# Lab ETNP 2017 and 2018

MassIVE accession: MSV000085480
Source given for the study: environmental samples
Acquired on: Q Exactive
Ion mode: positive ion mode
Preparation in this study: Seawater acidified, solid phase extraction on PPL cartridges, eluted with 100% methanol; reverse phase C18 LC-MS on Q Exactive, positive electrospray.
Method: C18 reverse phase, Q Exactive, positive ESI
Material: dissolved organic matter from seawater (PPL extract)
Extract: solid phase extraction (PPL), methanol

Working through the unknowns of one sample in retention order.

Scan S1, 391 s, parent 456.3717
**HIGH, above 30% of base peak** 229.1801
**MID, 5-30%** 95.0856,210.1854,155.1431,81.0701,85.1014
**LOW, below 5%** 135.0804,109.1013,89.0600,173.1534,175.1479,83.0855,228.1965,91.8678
Fragments with one fitting formula: 155.1431 C10H19O+, 95.0856 C7H11+, 85.1014 C6H13+, 81.0701 C6H9+. No formula scored well. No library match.

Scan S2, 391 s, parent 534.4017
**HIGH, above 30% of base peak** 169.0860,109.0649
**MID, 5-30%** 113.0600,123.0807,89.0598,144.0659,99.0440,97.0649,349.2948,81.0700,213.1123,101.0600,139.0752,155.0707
Tentative composition C28H56NO8+.
Fragment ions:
349.2948 C19H41O5+
213.1123 C11H17O4+
169.0860 C9H13O3+
155.0707 C8H11O3+
144.0659 C6H10NO3+
139.0752 C8H11O2+
113.0600 C6H9O2+
109.0649 C7H9O+
101.0600 C5H9O2+
99.0440 C5H7O2+
97.0649 C6H9O+
81.0700 C6H9+

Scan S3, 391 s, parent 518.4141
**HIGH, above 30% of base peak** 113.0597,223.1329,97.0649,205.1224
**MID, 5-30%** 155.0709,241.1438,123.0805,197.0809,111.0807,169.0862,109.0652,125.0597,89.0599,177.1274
Fragments with one fitting formula: 155.0709 C8H11O3+, 125.0597 C7H9O2+, 113.0597 C6H9O2+, 111.0807 C7H11O+, 109.0652 C7H9O+, 97.0649 C6H9O+, 89.0599 C4H9O2+. No formula scored well. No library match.
